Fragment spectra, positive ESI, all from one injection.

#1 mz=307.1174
abundant (> 25 %)	307.1160 [C15H16N4NaO2+ precursor]
less abundant (5–25 %)	117.0548, 118.0579
low abundance (≤ 5 %)	188.0704 [C11H10NO2+], 253.7899, 289.1592
-> [M+Na]+ of C15H16N4O2; a weak lead is CYCLO(-HIS-PHE), O=C1NC(Cc2cnc[nH]2)C(=O)NC1Cc1ccccc1 or something close to it. Likely class: Carboxylic acids and derivatives. Another ion of the same compound would help confirm this. Estimated probability 0.66. It comes off at 4.4 min.

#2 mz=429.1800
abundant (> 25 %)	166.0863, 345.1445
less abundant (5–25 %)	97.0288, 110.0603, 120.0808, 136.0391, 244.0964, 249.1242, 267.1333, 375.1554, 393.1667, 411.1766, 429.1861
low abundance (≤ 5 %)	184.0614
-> Low-mass fragments fit 120.0808 C8H10N+, 110.0603 C6H8NO+, 97.0288 C5H5O2+. Commonly read as 120.0808 (phenylalanine immonium), though other structures fit. It comes off at 4.4 min.

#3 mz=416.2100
abundant (> 25 %)	85.0286 [C4H5O2+], 97.0285 [C5H5O2+], 127.0390 [C6H7O3+], 145.0496 [C6H9O4+]
less abundant (5–25 %)	91.0390 [C3H7O3+], 99.0441 [C5H7O2+], 109.0285 [C6H5O2+], 142.1228, 163.0603 [C6H11O5+], 416.2073
-> [M+NH4]+ of C16H30O11; a weak lead is CCCCOC1OC(CO)C(OC2OC(CO)C(O)C(O)C2O)C(O)C1O or something close to it. Estimated probability 0.52. It comes off at 4.5 min.
Structure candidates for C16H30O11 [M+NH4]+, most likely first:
  0.34 CCCCOC1OC(CO)C(OC2OC(CO)C(O)C(O)C2O)C(O)C1O
  0.66 other

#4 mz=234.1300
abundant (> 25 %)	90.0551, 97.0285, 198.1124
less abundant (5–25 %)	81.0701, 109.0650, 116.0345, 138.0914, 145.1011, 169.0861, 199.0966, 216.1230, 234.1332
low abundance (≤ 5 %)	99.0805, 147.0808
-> Low-mass fragments fit 145.1011 C11H13+, 81.0701 C6H9+. It comes off at 4.5 min.

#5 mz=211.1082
abundant (> 25 %)	141.1022 [C7H13N2O+ (C3H2O2 lost)], 179.1177, 211.1080 [C10H15N2O3+ precursor]
less abundant (5–25 %)	85.0399 [C3H5N2O+], 86.0600 [C4H8NO+], 89.0420, 96.0808 [C6H10N+], 113.0348 [C4H5N2O2+ (C6H10O lost)], 113.1075 [C6H13N2+ (C4H2O3 lost)], 165.0548 [C9H9O3+ (CH6N2 lost)], 166.0865 [C9H12NO2+ (CH3NO lost)], 169.0973 [C8H13N2O2+ (C2H2O lost)], 179.0810 [C9H11N2O2+ (CH4O lost)], 193.1340
-> Ion formula C10H15N2O3+; adduct and structure open. This scan alone may not settle the call. Estimated probability 0.96. It comes off at 4.6 min.

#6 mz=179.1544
abundant (> 25 %)	109.0761 [C6H9N2+ (C5H10 lost)], 179.1543 [C11H19N2+ precursor]
low abundance (≤ 5 %)	123.0916 [C7H11N2+ (C4H8 lost)], 151.0867
-> Ion C11H19N2+, likely [M+H]+ of C11H18N2; structure open. Estimated probability 0.73. It comes off at 4.6 min.

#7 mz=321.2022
abundant (> 25 %)	126.0550 [C6H8NO2+]
less abundant (5–25 %)	84.0446 [C4H6NO+]
-> Ion formula probably C14H29N2O6+. Estimated probability 0.51. It comes off at 4.6 min.
Structure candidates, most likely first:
  0.20 CC(=O)NC1C(OC2CCCCC2)OC(CO)C(O)C1O as [M+NH4]+
  0.03 CC(=O)NC1C(OCCCCCCN)OC(CO)C(O)C1O as [M+H]+
  0.77 other

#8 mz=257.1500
abundant (> 25 %)	99.0442 [C5H7O2+], 157.0974 [C7H13N2O2+], 257.1496 [C12H21N2O4+ precursor]
less abundant (5–25 %)	97.0763 [C5H9N2+], 98.0600 [C5H8NO+], 101.0599 [C5H9O2+], 129.0546 [C6H9O3+], 139.0860 [C7H11N2O+], 167.0319, 193.0968 [C10H13N2O2+ (C2H8O2 lost)], 197.1278 [C10H17N2O2+ (C2H4O2 lost)], 225.1232 [C11H17N2O3+ (CH4O lost)], 239.0889, 239.1391 [C12H19N2O3+ (H2O lost)]
-> Ion formula probably C12H21N2O4+. Estimated probability 0.89. It comes off at 4.7 min.

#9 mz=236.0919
abundant (> 25 %)	159.0653 [C7H11O4+ (C5H3N lost)], 172.0758 [C11H10NO+ (CH2O2 + H2O lost)], 190.1227, 200.0706 [C12H10NO2+ (2 H2O lost)], 218.0812 [C12H12NO3+ (H2O lost)], 236.0913 [C12H14NO4+ precursor]
less abundant (5–25 %)	119.0730, 146.0600 [C9H8NO+ (C3H6O3 lost)], 148.0392 [C8H6NO2+ (C4H8O2 lost)], 149.0596 [C9H9O2+ (C3H5NO2 lost)], 172.1118, 174.0551 [C10H8NO2+ (C2H6O2 lost)], 182.0604 [C12H8NO+ (3 H2O lost)], 190.0852
-> Ion C12H14NO4+, likely [M+H]+ of C12H13NO4; structure open. Estimated probability 0.74. It comes off at 4.7 min.

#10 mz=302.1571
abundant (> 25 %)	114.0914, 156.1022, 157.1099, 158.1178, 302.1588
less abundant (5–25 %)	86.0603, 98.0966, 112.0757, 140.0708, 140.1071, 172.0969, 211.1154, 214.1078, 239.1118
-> Low-mass fragments fit 158.1178 C8H16NO2+, 98.0966 C6H12N+, 86.0603 C4H8NO+. Formula candidates: C12H25NNaO6+ (score 0.12, explains 93%). It comes off at 4.8 min.

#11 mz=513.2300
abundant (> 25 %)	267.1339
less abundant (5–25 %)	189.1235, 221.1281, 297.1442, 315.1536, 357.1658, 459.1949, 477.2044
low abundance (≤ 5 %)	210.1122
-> No annotation. It comes off at 4.8 min.

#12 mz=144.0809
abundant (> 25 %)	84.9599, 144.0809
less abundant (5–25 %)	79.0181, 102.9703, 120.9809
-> Ion formula probably C10H10N+. Some main peaks are unassigned, so the spectrum may be mixed. It comes off at 4.8 min.

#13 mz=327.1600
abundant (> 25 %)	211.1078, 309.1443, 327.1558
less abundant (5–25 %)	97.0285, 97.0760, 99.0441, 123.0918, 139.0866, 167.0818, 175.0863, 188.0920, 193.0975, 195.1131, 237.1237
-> Low-mass fragments fit 167.0818 C8H11N2O2+, 123.0918 C7H11N2+, 97.0760 C5H9N2+. It comes off at 4.8 min.

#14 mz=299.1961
abundant (> 25 %)	156.1385 [C9H18NO+]
less abundant (5–25 %)	239.1392 [C12H19N2O3+ (C3H8O lost)], 299.1964 [C15H27N2O4+ precursor]
-> Ion C15H27N2O4+, likely [M+H]+ of C15H26N2O4; structure open. Likely class: Carboxylic acids and derivatives. Estimated probability 0.76. It comes off at 4.8 min.

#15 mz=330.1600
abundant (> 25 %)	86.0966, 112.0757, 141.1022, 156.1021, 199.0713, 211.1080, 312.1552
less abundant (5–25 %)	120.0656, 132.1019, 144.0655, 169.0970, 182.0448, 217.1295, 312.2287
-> Low-mass fragments fit 120.0656 C4H10NO3+, 86.0966 C5H12N+. Commonly read as 86.0966 (leucine or isoleucine immonium), though other structures fit. It comes off at 4.9 min.

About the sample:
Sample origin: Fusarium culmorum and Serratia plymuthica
Mass spectrometer: Q-Exactive
Preparation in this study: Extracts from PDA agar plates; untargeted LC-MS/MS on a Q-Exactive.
Medium: PDA agar
Treatment: co-culture interaction zone
Title: Fusarium - Serratia Interaction
MassIVE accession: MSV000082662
